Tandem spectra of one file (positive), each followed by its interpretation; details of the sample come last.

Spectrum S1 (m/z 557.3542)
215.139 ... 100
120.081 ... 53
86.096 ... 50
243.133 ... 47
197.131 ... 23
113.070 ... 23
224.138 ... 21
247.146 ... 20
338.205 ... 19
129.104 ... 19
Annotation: Small ions: 120.081 C8H10N+, 86.096 C5H12N+. Observed at 5.2 min.

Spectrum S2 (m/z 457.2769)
457.277 ... 100 <C22H42NaO8+ precursor>
155.009 ... 27
98.985 ... 10
123.042 ... 6 <C5H8NaO2+>
181.082 ... 4
173.024 ... 4
123.077 ... 4 <C6H12NaO+>
119.085 ... 3 <C9H11+>
149.096 ... 3 <C10H13O+>
151.073 ... 3 <C7H12NaO2+>
Annotation: [M+Na]+ of C22H42O8; best candidate, uncertain: Bis[2-(2-butoxyethoxy)ethyl] hexandioate, CCCCOCCOCCOC(=O)CCCCC(=O)OCCOCCOCCCC. Another ion of the same compound would help confirm this. (p = 0.55). Observed at 6.6 min.

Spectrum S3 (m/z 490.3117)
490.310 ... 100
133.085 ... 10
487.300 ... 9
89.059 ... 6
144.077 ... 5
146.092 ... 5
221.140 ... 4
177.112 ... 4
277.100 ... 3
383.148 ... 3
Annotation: Small ions: 146.092 C5H12N3O2+. Observed at 6.8 min.

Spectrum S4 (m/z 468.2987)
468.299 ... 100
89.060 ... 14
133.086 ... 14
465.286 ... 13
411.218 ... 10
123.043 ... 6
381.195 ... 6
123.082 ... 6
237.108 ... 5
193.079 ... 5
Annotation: Small ions: 133.086 C6H13O3+, 89.060 C4H9O2+. Observed at 6.8 min.

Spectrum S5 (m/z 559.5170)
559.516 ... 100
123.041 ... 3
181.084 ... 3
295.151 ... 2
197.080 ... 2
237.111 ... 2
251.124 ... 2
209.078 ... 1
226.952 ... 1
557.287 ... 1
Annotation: Tentative composition C34H68N2NaO2+. Another ion of the same compound would help confirm this. Observed at 11.2 min.

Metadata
Source: Ceratotherium simum simum
MS platform: maXis
Preparation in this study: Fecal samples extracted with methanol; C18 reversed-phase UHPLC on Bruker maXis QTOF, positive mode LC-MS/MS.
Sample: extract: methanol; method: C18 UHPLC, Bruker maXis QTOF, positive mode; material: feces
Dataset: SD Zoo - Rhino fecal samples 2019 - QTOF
Keywords: rhino, transition, fecal metabolome
